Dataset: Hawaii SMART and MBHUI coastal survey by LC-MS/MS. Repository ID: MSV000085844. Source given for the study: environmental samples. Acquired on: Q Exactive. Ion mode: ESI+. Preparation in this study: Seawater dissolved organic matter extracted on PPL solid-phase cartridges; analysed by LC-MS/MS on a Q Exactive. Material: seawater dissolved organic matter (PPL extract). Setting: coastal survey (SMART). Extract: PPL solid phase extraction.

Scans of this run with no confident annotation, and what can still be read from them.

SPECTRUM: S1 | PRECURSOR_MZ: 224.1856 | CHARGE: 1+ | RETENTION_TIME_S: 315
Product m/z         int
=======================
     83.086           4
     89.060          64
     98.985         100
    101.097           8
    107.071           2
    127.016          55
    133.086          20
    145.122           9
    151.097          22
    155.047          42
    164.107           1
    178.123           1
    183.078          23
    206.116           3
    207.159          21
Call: Ion formula C10H26NO4+; adduct and structure open. This ion alone may not settle the call. Some main peaks are unassigned, so the spectrum may be mixed.

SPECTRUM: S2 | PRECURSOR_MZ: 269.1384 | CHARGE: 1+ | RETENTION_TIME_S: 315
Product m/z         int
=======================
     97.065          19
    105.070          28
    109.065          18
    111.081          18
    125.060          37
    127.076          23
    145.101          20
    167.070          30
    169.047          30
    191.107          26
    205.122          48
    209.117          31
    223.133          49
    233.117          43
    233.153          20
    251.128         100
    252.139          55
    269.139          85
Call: Likely formula C14H20O5 ([M+H]+, ion C14H21O5+). Confidence 0.85.
Peak formulas, by exact mass: 97.065: C6H9O+; 105.070: C8H9+; 109.065: C7H9O+; 111.081: C7H11O+; 125.060: C7H9O2+; 127.076: C7H11O2+; 145.101: C11H13+; 167.070: C9H11O3+; 191.107: C12H15O2+ loss of C2H6O3; 205.122: C13H17O2+ loss of CH2O2 + H2O; 209.117: C12H17O3+ loss of C2H4O2; 223.133: C13H19O3+ loss of CH2O2; 233.117: C14H17O3+ loss of 2 H2O; 251.128: C14H19O4+ loss of H2O; 269.139: C14H21O5+ (precursor)

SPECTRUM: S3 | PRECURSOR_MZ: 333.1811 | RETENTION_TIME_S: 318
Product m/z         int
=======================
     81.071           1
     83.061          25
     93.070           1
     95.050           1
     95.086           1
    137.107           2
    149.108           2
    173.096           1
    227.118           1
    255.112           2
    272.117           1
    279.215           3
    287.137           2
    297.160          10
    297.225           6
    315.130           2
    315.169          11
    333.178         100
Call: Precursor loses 2 H2O to 297.160. Small ions: 149.108 C9H13N2+, 95.086 C7H11+, 93.070 C7H9+, 83.061 C4H7N2+. Formula: undetermined. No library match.

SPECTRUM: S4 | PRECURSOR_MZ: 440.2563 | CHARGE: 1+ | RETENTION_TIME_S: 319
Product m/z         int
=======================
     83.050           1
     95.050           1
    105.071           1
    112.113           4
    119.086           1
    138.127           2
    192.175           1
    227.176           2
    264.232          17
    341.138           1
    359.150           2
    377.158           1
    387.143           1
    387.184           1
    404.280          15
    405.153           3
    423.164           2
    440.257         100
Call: Precursor loses HCl to 404.280. Small ions: 138.127 C9H16N+, 119.086 C9H11+, 112.113 C7H14N+, 105.071 C8H9+, 95.050 C6H7O+, 83.050 C5H7O+. Formula candidates: C24H39ClNO4+, score 0.13. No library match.

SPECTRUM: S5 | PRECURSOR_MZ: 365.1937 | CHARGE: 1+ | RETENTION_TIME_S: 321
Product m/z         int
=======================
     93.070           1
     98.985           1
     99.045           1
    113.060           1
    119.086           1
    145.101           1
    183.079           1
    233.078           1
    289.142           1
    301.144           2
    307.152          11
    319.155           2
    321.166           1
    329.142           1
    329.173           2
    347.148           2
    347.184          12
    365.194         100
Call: Likely formula C18H30O6 ([M+Na]+, ion C18H30NaO6+). A better scan would help confirm this. Confidence 0.90.
Peak formulas, by exact mass: 93.070: C7H9+; 99.045: C5H7O2+; 113.060: C6H9O2+; 119.086: C9H11+; 145.101: C11H13+; 289.142: C15H22NaO4+ loss of C3H8O2; 307.152: C15H24NaO5+ loss of C3H6O; 347.184: C18H28NaO5+ loss of H2O; 365.194: C18H30NaO6+ (precursor)
Ranked candidates for C18H30O6 [M+Na]+: COC(=O)C=C(C)CC1OCC(CC=CC(C)C(C)O)C(O)C1O 16%; 2,3-Dinor-TXB2 (LMFA03030003), CCCCCC(O)C=CC1OC(O)CC(O)C1CC=CCC(=O)O 8%; something else 76%

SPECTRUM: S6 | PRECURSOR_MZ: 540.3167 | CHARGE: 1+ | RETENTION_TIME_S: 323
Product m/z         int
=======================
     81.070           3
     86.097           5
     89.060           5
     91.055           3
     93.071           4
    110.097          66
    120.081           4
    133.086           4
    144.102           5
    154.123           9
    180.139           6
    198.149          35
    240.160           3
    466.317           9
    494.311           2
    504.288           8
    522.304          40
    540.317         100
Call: Precursor loses C2H2O3 to 466.317. Small ions: 154.123 C9H16NO+, 144.102 C7H14NO2+, 133.086 C6H13O3+, 120.081 C8H10N+, 110.097 C7H12N+, 93.071 C7H9+, 89.060 C4H9O2+. Formula: undetermined. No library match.

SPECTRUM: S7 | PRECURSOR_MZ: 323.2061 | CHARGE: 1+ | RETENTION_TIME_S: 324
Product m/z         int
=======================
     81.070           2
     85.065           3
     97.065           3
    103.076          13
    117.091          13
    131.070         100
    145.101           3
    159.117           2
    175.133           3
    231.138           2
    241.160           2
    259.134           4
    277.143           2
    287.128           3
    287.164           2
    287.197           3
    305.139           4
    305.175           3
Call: Likely formula C15H30O7 ([M+H]+, ion C15H31O7+). Confidence 0.81.
Peak formulas, by exact mass: 103.076: C5H11O2+; 117.091: C6H13O2+; 131.070: C6H11O3+

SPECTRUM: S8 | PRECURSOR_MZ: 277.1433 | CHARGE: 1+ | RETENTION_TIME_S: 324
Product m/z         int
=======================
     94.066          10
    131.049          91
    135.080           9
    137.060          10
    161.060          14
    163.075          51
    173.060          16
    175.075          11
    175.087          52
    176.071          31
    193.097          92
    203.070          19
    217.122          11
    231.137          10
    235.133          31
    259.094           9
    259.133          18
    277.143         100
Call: Ion formula C16H21O4+; adduct and structure open. Confidence 0.97.
Peak formulas, by exact mass: 131.049: C9H7O+; 135.080: C9H11O+; 137.060: C8H9O2+; 161.060: C10H9O2+; 163.075: C10H11O2+; 173.060: C11H9O2+; 175.075: C11H11O2+; 203.070: C12H11O3+ loss of C4H10O; 217.122: C14H17O2+ loss of C2H4O2; 235.133: C14H19O3+ loss of C2H2O; 259.133: C16H19O3+ loss of H2O; 277.143: C16H21O4+ (precursor)

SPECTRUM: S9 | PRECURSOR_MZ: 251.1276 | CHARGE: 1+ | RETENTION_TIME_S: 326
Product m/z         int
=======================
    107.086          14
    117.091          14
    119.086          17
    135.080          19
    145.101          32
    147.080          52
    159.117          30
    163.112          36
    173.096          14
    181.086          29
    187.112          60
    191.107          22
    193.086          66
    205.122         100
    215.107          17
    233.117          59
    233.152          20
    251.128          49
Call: Ion formula C14H19O4+; adduct and structure open. A better scan would help confirm this. Confidence 0.95.
Peak formulas, by exact mass: 107.086: C8H11+; 117.091: C6H13O2+; 119.086: C9H11+; 135.080: C9H11O+; 145.101: C11H13+; 147.080: C10H11O+; 159.117: C12H15+ loss of C2H4O4; 163.112: C11H15O+ loss of C3H4O3; 173.096: C12H13O+ loss of C2H6O3; 181.086: C10H13O3+ loss of C4H6O; 187.112: C13H15O+ loss of CH2O2 + H2O; 191.107: C12H15O2+ loss of C2H4O2; 193.086: C11H13O3+ loss of C3H6O; 205.122: C13H17O2+ loss of CH2O2; 215.107: C14H15O2+ loss of 2 H2O; 233.117: C14H17O3+ loss of H2O; 251.128: C14H19O4+ (precursor)

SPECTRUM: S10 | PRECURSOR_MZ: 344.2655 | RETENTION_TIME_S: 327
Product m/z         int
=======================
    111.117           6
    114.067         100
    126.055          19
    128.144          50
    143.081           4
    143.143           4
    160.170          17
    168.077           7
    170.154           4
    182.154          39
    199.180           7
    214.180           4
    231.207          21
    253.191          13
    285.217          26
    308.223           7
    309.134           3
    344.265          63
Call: Formula candidates: C16H34N5O3+, score 0.85. Top candidate: [M+H]+ of C16H33N5O3. If C16H34N5O3+: fragments: 285.217 C15H29N2O3+, 253.191 C14H25N2O2+, 231.207 C12H27N2O2+, 214.180 C12H24NO2+, 199.180 C11H23N2O+, 182.154 C11H20NO+, 170.154 C10H20NO+, 168.077 C7H10N3O2+, 160.170 C9H22NO+, 128.144 C8H18N+, 126.055 C6H8NO2+, 114.067 C4H8N3O+, 111.117 C8H15+. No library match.

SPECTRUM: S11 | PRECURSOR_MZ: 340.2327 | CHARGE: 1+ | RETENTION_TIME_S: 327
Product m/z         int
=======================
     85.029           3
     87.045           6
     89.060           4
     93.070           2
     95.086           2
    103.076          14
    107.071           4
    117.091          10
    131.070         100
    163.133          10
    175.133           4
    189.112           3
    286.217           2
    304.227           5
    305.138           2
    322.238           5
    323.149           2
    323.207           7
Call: Ion formula probably C15H34NO7+. Confidence 0.59.
Peak formulas, by exact mass: 87.045: C4H7O2+; 89.060: C4H9O2+; 103.076: C5H11O2+; 117.091: C6H13O2+; 131.070: C6H11O3+; 163.133: C8H19O3+; 323.207: C15H31O7+ loss of NH3

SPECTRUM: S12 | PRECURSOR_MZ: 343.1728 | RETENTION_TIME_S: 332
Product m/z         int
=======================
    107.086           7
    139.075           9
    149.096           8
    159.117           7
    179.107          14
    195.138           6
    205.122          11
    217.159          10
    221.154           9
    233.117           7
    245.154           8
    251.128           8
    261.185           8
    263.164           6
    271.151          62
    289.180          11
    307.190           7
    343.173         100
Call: Ion formula C15H28NaO7+; adduct and structure open. This ion alone may not settle the call.

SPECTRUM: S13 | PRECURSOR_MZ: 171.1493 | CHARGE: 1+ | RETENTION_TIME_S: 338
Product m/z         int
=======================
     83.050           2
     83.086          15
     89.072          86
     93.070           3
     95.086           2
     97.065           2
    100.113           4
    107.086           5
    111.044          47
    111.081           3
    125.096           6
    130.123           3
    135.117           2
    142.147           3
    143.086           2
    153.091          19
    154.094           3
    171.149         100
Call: Likely formula C9H18N2O ([M+H]+, ion C9H19N2O+). Confidence 0.87.
Peak formulas, by exact mass: 83.086: C6H11+ loss of C3H8N2O; 89.072: C3H9N2O+ loss of C6H10; 100.113: C6H14N+ loss of C3H5NO; 107.086: C8H11+ loss of CH8N2O; 125.096: C8H13O+ loss of CH6N2; 171.149: C9H19N2O+ (precursor)
Ranked candidates for C9H18N2O [M+H]+: 3-Cyclohexyl-1,1-dimethylurea, CN(C)C(=O)NC1CCCCC1 24%; 1-Cyclohexyl-3-ethylurea, CCNC(=O)NC1CCCCC1 5%; something else 71%

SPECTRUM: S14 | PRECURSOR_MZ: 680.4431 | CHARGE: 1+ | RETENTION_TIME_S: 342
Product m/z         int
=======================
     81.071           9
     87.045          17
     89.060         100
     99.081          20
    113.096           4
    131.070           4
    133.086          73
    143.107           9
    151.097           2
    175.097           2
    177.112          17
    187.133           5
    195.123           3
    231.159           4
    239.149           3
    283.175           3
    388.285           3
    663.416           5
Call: [M+NH4]+ of C30H62O15; a weak lead is OCCOCCOCCOCCOCCOCCOCCCCOCCOCCOCCOCCOCCOCCOCCO or something close to it. Confidence 0.52.
Peak formulas, by exact mass: 81.071: C6H9+; 87.045: C4H7O2+; 89.060: C4H9O2+; 99.081: C6H11O+; 113.096: C7H13O+; 133.086: C6H13O3+; 143.107: C8H15O2+; 177.112: C8H17O4+; 187.133: C10H19O3+; 231.159: C12H23O4+; 663.416: C30H63O15+ loss of NH3
Ranked candidates for C30H62O15 [M+NH4]+: CCOCCOCCOCCOCCOCCOCCOCCOCCOCCOCCOCCOCCOCCOCCO 30%; OCCOCCOCCOCCOCCOCCOCCCCOCCOCCOCCOCCOCCOCCOCCO 17%; something else 53%

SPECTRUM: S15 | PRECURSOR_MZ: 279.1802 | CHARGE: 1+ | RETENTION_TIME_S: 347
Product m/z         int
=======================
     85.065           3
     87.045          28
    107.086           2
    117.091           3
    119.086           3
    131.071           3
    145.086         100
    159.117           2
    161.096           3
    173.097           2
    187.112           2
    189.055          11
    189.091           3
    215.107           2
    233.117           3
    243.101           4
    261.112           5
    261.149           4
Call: Likely formula C13H26O6 ([M+H]+, ion C13H27O6+). Confidence 0.78.
Peak formulas, by exact mass: 87.045: C4H7O2+; 145.086: C7H13O3+

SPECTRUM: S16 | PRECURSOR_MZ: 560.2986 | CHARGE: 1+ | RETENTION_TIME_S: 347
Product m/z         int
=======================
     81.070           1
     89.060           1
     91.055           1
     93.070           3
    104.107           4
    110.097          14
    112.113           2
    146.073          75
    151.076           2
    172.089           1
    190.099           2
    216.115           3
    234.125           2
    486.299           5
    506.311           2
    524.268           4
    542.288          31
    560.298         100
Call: Precursor loses H2O to 542.288. Formula candidates: C27H47NO9P+, score 0.71; C32H43NNaO6+, score 0.10; C28H47ClNO8+, score 0.09. Top candidate: [M+H]+ of C27H46NO9P. If C27H47NO9P+: assigned ions: 542.288 C27H45NO8P+, 486.299 C25H45NO6P+, 110.097 C7H12N+, 104.107 C5H14NO+, 93.070 C7H9+. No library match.

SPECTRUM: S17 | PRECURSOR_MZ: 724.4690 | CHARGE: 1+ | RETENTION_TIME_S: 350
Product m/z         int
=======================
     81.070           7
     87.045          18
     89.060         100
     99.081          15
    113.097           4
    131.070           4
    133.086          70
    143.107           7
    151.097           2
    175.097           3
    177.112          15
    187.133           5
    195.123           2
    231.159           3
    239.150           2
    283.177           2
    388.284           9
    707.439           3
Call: Ion formula probably C32H70NO16+. Confidence 0.59.
Peak formulas, by exact mass: 81.070: C6H9+; 87.045: C4H7O2+; 89.060: C4H9O2+; 99.081: C6H11O+; 133.086: C6H13O3+; 143.107: C8H15O2+; 177.112: C8H17O4+; 187.133: C10H19O3+; 388.284: C24H38NO3+
Ranked candidates for C32H66O16 [M+NH4]+: OCCOCCOCCOCCOCCOCCOCCOCCCCOCCOCCOCCOCCOCCOCCOCCO (in silico) 11%; CCOCCOCCOCCOCCOCCOCCOCCOCCOCCOCCOCCOCCOCCOCCOCCO 4%; something else 85%

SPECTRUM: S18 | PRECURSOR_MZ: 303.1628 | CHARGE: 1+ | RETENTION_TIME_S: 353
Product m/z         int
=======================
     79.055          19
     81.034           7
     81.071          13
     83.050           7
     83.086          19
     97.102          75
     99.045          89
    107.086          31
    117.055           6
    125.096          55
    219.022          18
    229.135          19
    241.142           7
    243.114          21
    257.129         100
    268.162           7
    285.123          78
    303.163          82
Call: Ion formula probably C15H27O4S+. Confidence 0.57.
Peak formulas, by exact mass: 79.055: C6H7+; 81.034: C5H5O+; 81.071: C6H9+; 83.050: C5H7O+; 83.086: C6H11+; 97.102: C7H13+; 99.045: C5H7O2+; 107.086: C8H11+; 117.055: C5H9O3+; 125.096: C8H13O+; 303.163: C15H27O4S+ (precursor)

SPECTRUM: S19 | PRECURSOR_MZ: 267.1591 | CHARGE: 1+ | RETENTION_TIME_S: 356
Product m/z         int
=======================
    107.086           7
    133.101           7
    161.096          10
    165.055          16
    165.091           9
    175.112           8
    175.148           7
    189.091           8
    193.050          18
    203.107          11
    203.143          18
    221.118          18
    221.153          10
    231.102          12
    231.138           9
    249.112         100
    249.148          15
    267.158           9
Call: Ion formula C15H23O4+; adduct and structure open. Some main peaks are unassigned, so the spectrum may be mixed.

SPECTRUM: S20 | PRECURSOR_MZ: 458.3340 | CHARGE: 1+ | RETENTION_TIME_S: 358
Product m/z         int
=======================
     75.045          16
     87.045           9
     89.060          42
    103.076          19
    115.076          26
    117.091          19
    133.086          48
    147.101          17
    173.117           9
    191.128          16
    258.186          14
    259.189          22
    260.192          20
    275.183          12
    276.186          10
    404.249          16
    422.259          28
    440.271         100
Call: Likely formula C21H44O9 ([M+NH4]+, ion C21H48NO9+).

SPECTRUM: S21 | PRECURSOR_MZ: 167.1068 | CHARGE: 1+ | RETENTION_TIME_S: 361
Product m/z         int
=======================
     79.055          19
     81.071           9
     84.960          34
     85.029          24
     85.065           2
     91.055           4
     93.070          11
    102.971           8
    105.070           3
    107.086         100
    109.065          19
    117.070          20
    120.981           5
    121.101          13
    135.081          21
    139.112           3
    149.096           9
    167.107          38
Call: Likely formula C10H14O2 ([M+H]+, ion C10H15O2+). Confidence 0.73.
Peak formulas, by exact mass: 79.055: C6H7+ loss of C4H8O2; 81.071: C6H9+ loss of C4H6O2; 85.029: C4H5O2+ loss of C6H10; 91.055: C7H7+ loss of C3H8O2; 93.070: C7H9+ loss of C3H6O2; 107.086: C8H11+ loss of C2H4O2; 109.065: C7H9O+ loss of C3H6O; 117.070: C9H9+ loss of CH6O2; 121.101: C9H13+ loss of CH2O2; 135.081: C9H11O+ loss of CH4O; 149.096: C10H13O+ loss of H2O; 167.107: C10H15O2+ (precursor)
Ranked candidates for C10H14O2 [M+H]+: methyl 3-cyclohexylprop-2-ynoate, COC(=O)C#CC1CCCCC1 7%; 3-methoxy-3a,4,5,6,7,7a-hexahydroinden-1-one, COC1=CC(=O)C2CCCCC12 6%; something else 87%

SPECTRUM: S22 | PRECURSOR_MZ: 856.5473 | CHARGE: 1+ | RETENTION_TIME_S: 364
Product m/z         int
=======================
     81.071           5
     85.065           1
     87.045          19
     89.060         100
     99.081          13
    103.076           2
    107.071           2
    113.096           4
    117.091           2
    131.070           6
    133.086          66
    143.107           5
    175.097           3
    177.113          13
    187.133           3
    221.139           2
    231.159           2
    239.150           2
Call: Ion formula probably C38H82NO19+. Confidence 0.66.
Peak formulas, by exact mass: 81.071: C6H9+; 87.045: C4H7O2+; 89.060: C4H9O2+; 99.081: C6H11O+; 131.070: C6H11O3+; 133.086: C6H13O3+; 143.107: C8H15O2+; 177.113: C8H17O4+
Ranked candidates for C38H78O19 [M+NH4]+: CCC(CO)(COCCOCCOCCOCCOCCOCCOCCOCCO)COCCOCCOCCOCCOCCOCCOCCOCCO (in silico) 8%; OCCOCCOCCOCCOCCOCCOCCOCCOCCCCOCCOCCOCCOCCOCCOCCOCCOCCOCCO 4%; something else 88%

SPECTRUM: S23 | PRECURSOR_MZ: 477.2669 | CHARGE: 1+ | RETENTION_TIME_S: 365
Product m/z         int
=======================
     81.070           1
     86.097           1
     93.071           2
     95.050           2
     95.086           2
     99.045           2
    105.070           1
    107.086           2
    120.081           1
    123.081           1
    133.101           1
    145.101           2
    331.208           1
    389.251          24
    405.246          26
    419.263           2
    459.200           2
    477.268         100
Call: Small ions: 145.101 C11H13+, 133.101 C10H13+, 123.081 C8H11O+, 120.081 C8H10N+, 107.086 C8H11+, 105.070 C8H9+, 99.045 C5H7O2+, 95.086 C7H11+, 95.050 C6H7O+, 86.097 C5H12N+, 81.070 C6H9+. Formula: undetermined. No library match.

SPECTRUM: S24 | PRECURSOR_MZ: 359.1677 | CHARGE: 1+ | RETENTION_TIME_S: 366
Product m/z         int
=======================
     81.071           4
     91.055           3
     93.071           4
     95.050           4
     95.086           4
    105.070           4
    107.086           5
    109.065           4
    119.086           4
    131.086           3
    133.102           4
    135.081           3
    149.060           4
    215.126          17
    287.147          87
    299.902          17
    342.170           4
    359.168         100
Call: Small ions: 133.102 C10H13+, 107.086 C8H11+, 95.050 C6H7O+. Formula candidates: C21H27O3S+, score 0.28; C15H28NaO8+, score 0.20. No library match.

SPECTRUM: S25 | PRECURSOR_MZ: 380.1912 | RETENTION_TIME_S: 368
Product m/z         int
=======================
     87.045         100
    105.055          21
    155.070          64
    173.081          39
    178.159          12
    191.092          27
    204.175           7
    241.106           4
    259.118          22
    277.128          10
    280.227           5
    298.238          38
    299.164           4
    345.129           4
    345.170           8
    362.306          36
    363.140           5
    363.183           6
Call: Tentatively CC(O)CC(=O)OC(C)CC(=O)OC(C)CC(=O)OC(C)CC(=O)O (C16H26O9, [M+NH4]+). Confidence 0.68.
Peak formulas, by exact mass: 87.045: C4H7O2+; 105.055: C4H9O3+; 155.070: C8H11O3+; 173.081: C8H13O4+; 178.159: C12H20N+; 191.092: C8H15O5+; 204.175: C14H22N+; 259.118: C12H19O6+; 277.128: C12H21O7+
Ranked candidates for C16H26O9 [M+NH4]+: CC(O)CC(=O)OC(C)CC(=O)OC(C)CC(=O)OC(C)CC(=O)O 68%; something else 32%
